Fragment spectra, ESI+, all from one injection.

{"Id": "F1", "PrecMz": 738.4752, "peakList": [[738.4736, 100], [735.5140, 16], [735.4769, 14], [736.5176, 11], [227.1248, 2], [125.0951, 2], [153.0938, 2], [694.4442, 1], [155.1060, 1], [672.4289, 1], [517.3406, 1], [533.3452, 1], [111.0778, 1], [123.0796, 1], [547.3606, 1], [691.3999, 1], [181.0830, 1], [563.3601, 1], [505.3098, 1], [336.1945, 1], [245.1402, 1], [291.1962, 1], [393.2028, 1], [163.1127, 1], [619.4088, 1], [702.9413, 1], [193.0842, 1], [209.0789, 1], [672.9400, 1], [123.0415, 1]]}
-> Low-mass fragments fit 155.1060 C9H15O2+, 125.0951 C8H13O+, 123.0796 C8H11O+. Retention time: 8.8 min.

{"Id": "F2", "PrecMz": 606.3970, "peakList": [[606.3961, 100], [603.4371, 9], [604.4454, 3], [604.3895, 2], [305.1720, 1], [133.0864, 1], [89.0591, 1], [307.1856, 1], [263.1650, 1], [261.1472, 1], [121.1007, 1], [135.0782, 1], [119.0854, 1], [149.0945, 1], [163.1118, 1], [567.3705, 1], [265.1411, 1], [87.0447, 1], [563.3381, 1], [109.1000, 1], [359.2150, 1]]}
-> Low-mass fragments fit 121.1007 C9H13+, 109.1000 C8H13+, 89.0591 C4H9O2+. Retention time: 8.9 min.

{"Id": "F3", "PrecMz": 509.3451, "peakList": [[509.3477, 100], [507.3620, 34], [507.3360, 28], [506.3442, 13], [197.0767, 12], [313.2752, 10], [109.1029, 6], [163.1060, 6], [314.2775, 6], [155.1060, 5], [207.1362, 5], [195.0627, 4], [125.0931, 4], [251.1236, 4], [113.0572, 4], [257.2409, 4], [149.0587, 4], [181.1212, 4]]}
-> Low-mass fragments fit 163.1060 C6H15N2O3+, 155.1060 C9H15O2+. Retention time: 8.9 min.

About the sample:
Organism or sample type: Homo sapiens
Acquired on: maXis
Study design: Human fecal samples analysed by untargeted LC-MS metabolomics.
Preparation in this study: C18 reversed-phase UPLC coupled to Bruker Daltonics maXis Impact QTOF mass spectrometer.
Sample: material: feces; method: C18 reversed-phase UPLC, Bruker maXis Impact QTOF
Project: ONR - Human- QTOF
Tags: human, fecal
